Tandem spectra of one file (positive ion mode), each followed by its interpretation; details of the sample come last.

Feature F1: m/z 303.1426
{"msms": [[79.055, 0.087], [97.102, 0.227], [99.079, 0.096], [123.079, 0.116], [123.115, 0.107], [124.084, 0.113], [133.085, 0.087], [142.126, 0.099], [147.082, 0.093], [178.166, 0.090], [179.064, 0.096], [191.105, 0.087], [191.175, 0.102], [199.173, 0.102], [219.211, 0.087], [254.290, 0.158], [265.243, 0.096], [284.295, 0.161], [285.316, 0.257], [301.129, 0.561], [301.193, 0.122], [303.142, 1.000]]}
Losses from the precursor: C6H12O6 to 123.079. Small ions: 79.055 C6H7+. Retention time: 5.7 min.

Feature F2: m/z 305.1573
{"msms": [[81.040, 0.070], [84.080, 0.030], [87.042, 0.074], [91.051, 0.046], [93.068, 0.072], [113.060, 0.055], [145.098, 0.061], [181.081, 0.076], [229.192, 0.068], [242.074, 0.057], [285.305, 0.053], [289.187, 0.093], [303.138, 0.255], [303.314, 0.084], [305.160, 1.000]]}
Small ions: 113.060 C6H9O2+, 84.080 C5H10N+. Retention time: 5.6 min.

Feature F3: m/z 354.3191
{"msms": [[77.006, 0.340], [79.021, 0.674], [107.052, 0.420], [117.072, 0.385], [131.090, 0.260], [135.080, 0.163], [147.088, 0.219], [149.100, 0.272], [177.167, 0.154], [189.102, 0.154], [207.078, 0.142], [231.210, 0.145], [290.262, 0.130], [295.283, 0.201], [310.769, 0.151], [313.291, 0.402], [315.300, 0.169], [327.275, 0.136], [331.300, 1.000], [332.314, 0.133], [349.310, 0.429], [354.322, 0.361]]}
No annotation. Retention time: 5.6 min.

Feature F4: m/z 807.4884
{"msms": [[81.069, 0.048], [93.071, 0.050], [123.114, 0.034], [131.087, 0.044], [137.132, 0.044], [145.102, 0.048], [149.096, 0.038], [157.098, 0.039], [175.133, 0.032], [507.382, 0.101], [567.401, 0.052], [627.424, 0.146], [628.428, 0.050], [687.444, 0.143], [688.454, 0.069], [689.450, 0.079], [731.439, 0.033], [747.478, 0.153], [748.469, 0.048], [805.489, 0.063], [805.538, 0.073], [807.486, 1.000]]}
Losses from the precursor: C6H12O6 to 627.424. Small ions: 145.102 C11H13+, 137.132 C10H17+. Retention time: 5.7 min.

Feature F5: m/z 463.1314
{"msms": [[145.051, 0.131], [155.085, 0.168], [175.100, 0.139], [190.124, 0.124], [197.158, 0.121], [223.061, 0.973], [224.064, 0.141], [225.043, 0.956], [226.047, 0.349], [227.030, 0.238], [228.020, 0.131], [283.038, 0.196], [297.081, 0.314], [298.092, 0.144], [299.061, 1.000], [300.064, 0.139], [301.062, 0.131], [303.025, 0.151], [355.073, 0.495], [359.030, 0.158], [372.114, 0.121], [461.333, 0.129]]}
Best ion formula, uncertain: C23H22F3N2O3S+. Estimated probability 0.57. Retention time: 5.5 min.
Peak formulas, by exact mass: 155.085 = C12H11+; 190.124 = C9H17FNO2+; 223.061 = C9H13F2O2S+; 297.081 = C20H10FN2+; 303.025 = C16H6F3O3+; 355.073 = C16H14F3N2O2S+; 359.030 = C17H9F2N2O3S+; 372.114 = C22H19F3S+•

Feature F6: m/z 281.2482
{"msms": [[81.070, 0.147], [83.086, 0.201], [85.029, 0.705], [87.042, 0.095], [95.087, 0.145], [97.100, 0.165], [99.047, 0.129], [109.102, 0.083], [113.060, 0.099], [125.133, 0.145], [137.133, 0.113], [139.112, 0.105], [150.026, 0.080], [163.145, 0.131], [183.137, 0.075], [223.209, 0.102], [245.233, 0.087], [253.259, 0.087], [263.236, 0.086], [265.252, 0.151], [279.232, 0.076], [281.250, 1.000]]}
Formula candidates: C18H33O2+ 0.88. If C18H33O2+: main product ions: 263.236 C18H31O+, 183.137 C11H19O2+, 139.112 C9H15O+, 137.133 C10H17+, 125.133 C9H17+, 113.060 C6H9O2+, 109.102 C8H13+, 85.029 C4H5O2+, 83.086 C6H11+, 81.070 C6H9+. Retention time: 5.6 min.

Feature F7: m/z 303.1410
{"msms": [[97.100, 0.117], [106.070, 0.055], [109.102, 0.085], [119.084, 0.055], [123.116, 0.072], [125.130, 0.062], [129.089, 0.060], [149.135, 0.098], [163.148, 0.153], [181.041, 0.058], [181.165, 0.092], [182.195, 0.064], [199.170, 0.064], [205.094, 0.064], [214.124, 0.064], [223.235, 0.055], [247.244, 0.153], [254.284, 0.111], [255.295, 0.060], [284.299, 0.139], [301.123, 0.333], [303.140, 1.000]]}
Small ions: 163.148 C12H19+, 123.116 C9H15+, 109.102 C8H13+, 97.100 C7H13+. Retention time: 5.5 min.

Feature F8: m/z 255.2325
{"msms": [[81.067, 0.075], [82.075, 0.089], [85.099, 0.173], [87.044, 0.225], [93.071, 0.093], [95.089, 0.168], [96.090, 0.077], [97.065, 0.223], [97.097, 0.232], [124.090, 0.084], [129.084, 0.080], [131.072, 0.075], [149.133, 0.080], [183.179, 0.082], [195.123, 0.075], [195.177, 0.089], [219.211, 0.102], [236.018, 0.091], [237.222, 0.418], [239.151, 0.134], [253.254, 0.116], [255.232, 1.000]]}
Ion formula C16H31O2+; adduct and structure open. Retention time: 5.7 min.

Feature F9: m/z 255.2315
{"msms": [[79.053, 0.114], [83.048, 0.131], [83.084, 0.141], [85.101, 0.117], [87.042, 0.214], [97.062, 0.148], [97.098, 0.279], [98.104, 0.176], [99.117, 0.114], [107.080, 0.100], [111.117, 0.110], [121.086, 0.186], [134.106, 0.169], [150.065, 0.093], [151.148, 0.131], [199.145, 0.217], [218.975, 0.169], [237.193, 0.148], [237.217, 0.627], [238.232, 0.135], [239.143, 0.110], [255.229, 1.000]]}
Small ions: 151.148 C11H19+, 111.117 C8H15+, 99.117 C7H15+, 85.101 C6H13+. Retention time: 5.6 min.

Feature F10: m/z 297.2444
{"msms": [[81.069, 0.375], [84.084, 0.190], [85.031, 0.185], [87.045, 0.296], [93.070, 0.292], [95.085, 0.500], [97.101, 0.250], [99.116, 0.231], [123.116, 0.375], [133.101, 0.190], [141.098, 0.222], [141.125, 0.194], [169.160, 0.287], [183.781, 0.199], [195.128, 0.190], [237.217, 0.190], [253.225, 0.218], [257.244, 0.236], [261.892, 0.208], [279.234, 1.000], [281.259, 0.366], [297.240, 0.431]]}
Best ion formula, uncertain: C18H33O3+. A better scan would help confirm this. Retention time: 5.5 min.

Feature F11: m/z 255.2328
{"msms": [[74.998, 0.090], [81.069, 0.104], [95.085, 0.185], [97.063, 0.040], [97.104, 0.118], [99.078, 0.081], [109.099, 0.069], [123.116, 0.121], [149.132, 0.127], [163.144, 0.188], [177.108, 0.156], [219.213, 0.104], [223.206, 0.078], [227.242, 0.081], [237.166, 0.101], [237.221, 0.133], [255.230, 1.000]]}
Best ion formula, uncertain: C16H31O2+. Retention time: 5.7 min.

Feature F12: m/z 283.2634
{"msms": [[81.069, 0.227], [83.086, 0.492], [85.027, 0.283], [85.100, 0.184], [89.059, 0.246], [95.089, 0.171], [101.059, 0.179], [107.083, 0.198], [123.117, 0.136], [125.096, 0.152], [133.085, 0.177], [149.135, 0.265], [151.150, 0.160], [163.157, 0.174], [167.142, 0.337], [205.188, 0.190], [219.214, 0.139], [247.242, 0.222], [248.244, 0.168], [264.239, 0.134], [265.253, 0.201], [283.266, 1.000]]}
Losses from the precursor: H2O to 265.253, 2 H2O to 247.242. Small ions: 123.117 C9H15+, 89.059 C4H9O2+, 83.086 C6H11+, 81.069 C6H9+. Commonly read as 89.059 (polyethylene glycol unit), though other structures fit. Retention time: 5.6 min.

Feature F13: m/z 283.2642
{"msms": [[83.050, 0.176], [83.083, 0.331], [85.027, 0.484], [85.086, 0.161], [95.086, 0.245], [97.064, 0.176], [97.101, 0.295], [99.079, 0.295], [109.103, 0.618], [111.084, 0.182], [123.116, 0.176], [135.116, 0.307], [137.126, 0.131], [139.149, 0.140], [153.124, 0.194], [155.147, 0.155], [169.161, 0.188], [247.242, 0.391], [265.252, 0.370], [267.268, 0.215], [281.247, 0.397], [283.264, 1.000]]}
Best ion formula, uncertain: C18H35O2+. Retention time: 5.6 min.

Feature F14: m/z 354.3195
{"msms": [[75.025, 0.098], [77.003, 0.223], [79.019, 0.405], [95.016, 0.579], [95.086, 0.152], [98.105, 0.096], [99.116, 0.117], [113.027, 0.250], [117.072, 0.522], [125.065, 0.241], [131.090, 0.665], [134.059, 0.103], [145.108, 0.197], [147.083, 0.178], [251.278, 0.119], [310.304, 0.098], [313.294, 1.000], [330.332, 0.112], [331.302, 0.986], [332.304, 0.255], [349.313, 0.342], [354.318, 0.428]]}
Small ions: 145.108 C5H13N4O+, 95.086 C7H11+. Retention time: 5.7 min.

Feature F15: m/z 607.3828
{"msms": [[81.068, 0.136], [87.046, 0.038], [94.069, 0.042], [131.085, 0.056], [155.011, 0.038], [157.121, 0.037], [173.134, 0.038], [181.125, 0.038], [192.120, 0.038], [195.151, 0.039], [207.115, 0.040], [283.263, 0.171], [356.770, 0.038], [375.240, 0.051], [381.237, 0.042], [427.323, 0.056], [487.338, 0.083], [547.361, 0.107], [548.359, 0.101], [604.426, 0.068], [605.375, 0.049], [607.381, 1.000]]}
Losses from the precursor: C2H4O2 to 547.361. Small ions: 131.085 C10H11+. Retention time: 5.5 min.

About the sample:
Instrument: maXis
Method: RP C18 LC-MS/MS positive, maXis qTOF
Run type: blank
Dataset: AMG 500 antibiotics 09222016
Accession: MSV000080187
